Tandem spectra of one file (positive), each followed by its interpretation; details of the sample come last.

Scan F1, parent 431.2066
# 60-100%
133.0652 [C9H9O+]
# 25-60%
297.1350 [C15H21O6+]
# 5-25%
361.0948, 298.1442, 280.1367, 279.1221 [C15H19O5+], 134.0715, 129.0585, 119.0859 [C9H11+]
# 0-5%
405.2115
Call: Best ion formula, uncertain: C24H31O7+. Estimated probability 0.55. Eluted at 427 s.

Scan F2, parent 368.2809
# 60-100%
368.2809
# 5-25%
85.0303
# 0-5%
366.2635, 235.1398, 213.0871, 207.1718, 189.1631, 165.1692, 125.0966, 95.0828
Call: The ion is C21H38NO4+. Eluted at 413 s.

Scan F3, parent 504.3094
# 60-100%
504.3085 [precursor]
# 25-60%
363.2903 [C23H39O3+]
# 5-25%
496.3361, 486.2947, 364.2928, 332.2972 [C22H38NO+], 216.0650 [C5H15NO6P+], 184.0719, 104.1069 [C5H14NO+], 86.0956
Call: Best ion formula, uncertain: C25H47NO7P+. Class: Glycerophospholipids. Estimated probability 0.84. Eluted at 492 s.

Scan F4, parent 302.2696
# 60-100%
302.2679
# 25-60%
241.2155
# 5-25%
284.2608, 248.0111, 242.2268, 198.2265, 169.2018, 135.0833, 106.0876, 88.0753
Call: Precursor loses H2O to 284.2608. Low-mass fragments fit 106.0876 C4H12NO2+, 88.0753 C4H10NO+. Eluted at 454 s.

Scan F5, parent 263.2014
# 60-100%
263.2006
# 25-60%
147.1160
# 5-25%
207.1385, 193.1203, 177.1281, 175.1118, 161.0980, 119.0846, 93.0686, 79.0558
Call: The ion is C17H27O2+. This scan alone may not settle the call. Eluted at 454 s.

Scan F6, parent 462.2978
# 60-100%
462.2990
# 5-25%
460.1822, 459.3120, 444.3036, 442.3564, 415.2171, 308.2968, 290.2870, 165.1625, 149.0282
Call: Best ion formula, uncertain: C23H45NO6P+. This spectrum alone may not be enough to confirm it. Eluted at 488 s.

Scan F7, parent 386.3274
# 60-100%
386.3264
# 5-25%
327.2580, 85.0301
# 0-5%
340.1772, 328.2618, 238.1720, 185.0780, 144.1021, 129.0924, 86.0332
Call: Best ion formula, uncertain: C22H44NO4+. Eluted at 490 s.

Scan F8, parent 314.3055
# 60-100%
314.3059 [precursor], 296.2960 [C19H38NO+]
# 5-25%
297.2993
# 0-5%
298.3066, 296.2504, 274.0296, 190.9650, 184.0814, 100.0774, 86.0657
Call: Best ion formula, uncertain: C19H40NO2+. This scan alone may not settle the call. Estimated probability 0.82. Eluted at 477 s.

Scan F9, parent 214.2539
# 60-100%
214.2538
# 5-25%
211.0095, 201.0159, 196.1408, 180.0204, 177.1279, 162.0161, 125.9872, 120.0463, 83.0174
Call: Best ion formula, uncertain: C14H32N+. This scan alone may not settle the call. Eluted at 447 s.

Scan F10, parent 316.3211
# 60-100%
316.3215 [precursor]
# 0-5%
300.2923 [C18H38NO2+], 298.3141, 282.2778, 164.9335, 163.1140, 149.0577, 106.0858 [C4H12NO2+], 88.0764 [C4H10NO+], 85.0998
Call: Best ion formula, uncertain: C19H42NO2+. This scan alone may not settle the call. Estimated probability 0.83. Eluted at 445 s.
Structure candidates for C19H38O2 [M+NH4]+, most likely first: FA 19:0, CCCCCCCCCCCCCCCCCCC(=O)O, p=0.19; Methyl stearate, CCCCCCCCCCCCCCCCCC(=O)OC, p=0.08; other, p=0.73

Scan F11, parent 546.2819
# 60-100%
361.2746
# 5-25%
546.2789 [precursor], 544.3336, 526.4936, 362.2743, 277.1862, 260.0500, 184.0703, 157.0950, 149.0973 [C10H13O+]
Call: Best ion formula, uncertain: C24H46NNaO9P+. Another ion of the same compound would help confirm this. Estimated probability 0.90. Eluted at 468 s.

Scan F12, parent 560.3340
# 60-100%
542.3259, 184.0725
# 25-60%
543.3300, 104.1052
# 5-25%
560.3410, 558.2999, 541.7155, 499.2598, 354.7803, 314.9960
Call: The ion is C28H51NO8P+. This scan alone may not settle the call. Eluted at 402 s.

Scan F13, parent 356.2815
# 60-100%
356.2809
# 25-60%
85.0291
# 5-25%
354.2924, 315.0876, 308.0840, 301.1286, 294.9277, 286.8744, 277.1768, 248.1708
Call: Best ion formula, uncertain: C20H38NO4+. This scan alone may not settle the call. Eluted at 423 s.

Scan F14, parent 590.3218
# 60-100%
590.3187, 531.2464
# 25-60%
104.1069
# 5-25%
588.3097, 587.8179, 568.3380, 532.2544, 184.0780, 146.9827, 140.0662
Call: Low-mass fragments fit 104.1069 C5H14NO+. Possible markers: 104.1069 (choline). Eluted at 482 s.

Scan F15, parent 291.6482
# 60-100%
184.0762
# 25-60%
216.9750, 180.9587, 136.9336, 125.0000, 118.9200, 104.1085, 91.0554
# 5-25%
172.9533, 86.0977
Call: Low-mass fragments fit 91.0554 C7H7+, 86.0977 C5H12N+. Possible markers: 91.0554 (benzyl or tropylium). Eluted at 481 s.

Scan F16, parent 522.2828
# 60-100%
337.2740 [C21H37O3+]
# 5-25%
522.2833 [precursor], 350.2666, 338.2773
# 0-5%
520.3284, 507.4957, 498.4892, 263.2374 [C18H31O+], 246.2345, 184.0709
Call: Best ion formula, uncertain: C24H45NO9P+. Class: Glycerophospholipids. This scan alone may not settle the call. Estimated probability 0.87. Eluted at 464 s.

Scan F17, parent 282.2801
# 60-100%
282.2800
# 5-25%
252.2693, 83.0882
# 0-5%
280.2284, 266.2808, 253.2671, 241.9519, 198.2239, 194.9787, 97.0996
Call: Best ion formula, uncertain: C18H36NO+. Eluted at 459 s.

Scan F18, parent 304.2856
# 60-100%
304.2863 [precursor]
# 5-25%
256.2662 [C16H34NO+]
# 0-5%
302.2722, 287.2019, 257.2665, 257.2431, 185.0843, 122.0832, 118.0908, 88.0765 [C4H10NO+]
Call: Best ion formula, uncertain: C17H38NO3+. This scan alone may not settle the call. Estimated probability 0.80. Eluted at 424 s.

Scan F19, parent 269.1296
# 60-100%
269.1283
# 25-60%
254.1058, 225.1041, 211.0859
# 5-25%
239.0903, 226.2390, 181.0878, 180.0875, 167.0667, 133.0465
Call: C16H17N2O2+; most likely C16H16N2O2 as [M+H]+. No structure assigned. Eluted at 406 s.

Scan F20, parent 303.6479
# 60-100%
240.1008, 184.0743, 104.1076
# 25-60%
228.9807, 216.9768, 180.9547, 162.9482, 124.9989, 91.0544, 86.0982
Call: Low-mass fragments fit 91.0544 C7H7+. Possible markers: 91.0544 (benzyl or tropylium). Eluted at 480 s.

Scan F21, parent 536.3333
# 60-100%
518.3281 [C26H49NO7P+], 184.0743 [C5H15NO4P+]
# 25-60%
534.3188, 519.3275, 104.1073 [C5H14NO+]
# 5-25%
536.3404 [precursor], 520.3275, 125.0032, 86.0979
# 0-5%
377.3369
Call: C26H51NO8P+; most likely C26H50NO8P as [M+H]+. No structure assigned. Class: Glycerophospholipids. Estimated probability 0.78. Eluted at 403 s.

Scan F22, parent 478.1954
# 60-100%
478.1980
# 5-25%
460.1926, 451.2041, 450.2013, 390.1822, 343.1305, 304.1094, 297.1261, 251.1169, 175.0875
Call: Precursor loses CO to 450.2013. Eluted at 411 s.

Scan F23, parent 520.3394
# 60-100%
520.3396 [precursor], 184.0744 [C5H15NO4P+]
# 25-60%
518.3208, 104.1075 [C5H14NO+]
# 5-25%
459.2535, 337.2723, 314.2849, 313.2743 [C19H37O3+], 146.9810, 125.0000 [C2H6O4P+]
Call: C26H51NO7P+; most likely C26H50NO7P as [M+H]+. No structure assigned. Class: Glycerophospholipids. Estimated probability 0.95. Eluted at 487 s.

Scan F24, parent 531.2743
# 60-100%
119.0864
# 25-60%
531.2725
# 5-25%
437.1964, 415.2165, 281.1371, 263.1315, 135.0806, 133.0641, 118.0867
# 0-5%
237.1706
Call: Low-mass fragments fit 119.0864 C9H11+, 118.0867 C5H12NO2+. Eluted at 437 s.

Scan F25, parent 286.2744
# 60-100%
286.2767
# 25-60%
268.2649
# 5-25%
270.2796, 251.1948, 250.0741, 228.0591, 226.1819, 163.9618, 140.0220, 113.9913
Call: The ion is C17H36NO2+. Eluted at 432 s.

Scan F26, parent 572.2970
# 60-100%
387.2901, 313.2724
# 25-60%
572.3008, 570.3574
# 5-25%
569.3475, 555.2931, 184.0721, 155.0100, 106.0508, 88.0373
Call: Low-mass fragments fit 106.0508 C3H8NO3+. Ranked ion formulas (unconfirmed): C30H42N3O8+ 0.12. Eluted at 488 s.

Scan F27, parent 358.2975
# 60-100%
358.2966 [precursor]
# 5-25%
85.0289 [C4H5O2+]
# 0-5%
329.3309, 301.0804, 300.1841, 299.2223 [C17H31O4+], 248.9637, 244.9306, 128.1551, 86.0321
Call: Best ion formula, uncertain: C20H40NO4+. This scan alone may not settle the call. Estimated probability 0.78. Eluted at 442 s.

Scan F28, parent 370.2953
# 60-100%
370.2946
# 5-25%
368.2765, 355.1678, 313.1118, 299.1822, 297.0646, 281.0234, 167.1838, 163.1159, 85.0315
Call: Best ion formula, uncertain: C21H40NO4+. Eluted at 431 s.

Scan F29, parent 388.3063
# 60-100%
388.3069 [precursor]
# 5-25%
145.0496 [C6H9O4+], 85.0293 [C4H5O2+]
# 0-5%
329.2304, 313.2332, 311.2326, 191.1741, 145.0242, 144.1048, 97.1050
Call: Best ion formula, uncertain: C21H42NO5+. Class: Fatty Acyls. Estimated probability 0.76. Eluted at 416 s.

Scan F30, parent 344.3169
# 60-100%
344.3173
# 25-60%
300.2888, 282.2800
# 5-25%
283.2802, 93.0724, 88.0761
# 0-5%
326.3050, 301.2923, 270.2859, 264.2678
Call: Best ion formula, uncertain: C20H42NO3+. This scan alone may not settle the call. Eluted at 482 s.

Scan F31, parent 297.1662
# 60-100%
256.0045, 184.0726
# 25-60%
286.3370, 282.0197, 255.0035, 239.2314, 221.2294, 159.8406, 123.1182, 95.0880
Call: Low-mass fragments fit 123.1182 C9H15+. Eluted at 494 s.

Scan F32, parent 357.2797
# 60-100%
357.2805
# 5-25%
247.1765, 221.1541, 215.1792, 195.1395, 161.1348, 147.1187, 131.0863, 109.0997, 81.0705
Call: The ion is C24H37O2+. Eluted at 453 s.

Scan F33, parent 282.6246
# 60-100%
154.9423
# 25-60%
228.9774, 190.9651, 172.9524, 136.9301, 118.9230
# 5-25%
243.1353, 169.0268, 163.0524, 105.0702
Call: No confident match or formula. Eluted at 476 s.

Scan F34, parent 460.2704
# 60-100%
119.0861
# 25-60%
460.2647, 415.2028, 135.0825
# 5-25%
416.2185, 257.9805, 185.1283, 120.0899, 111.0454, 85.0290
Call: Low-mass fragments fit 119.0861 C9H11+, 111.0454 C6H7O2+, 85.0290 C4H5O2+. Eluted at 437 s.

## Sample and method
Sample origin: Mus musculus
Acquired on: maXis
Treatment: control with PIC
Material: placenta
Project: CalTech murine model autism study
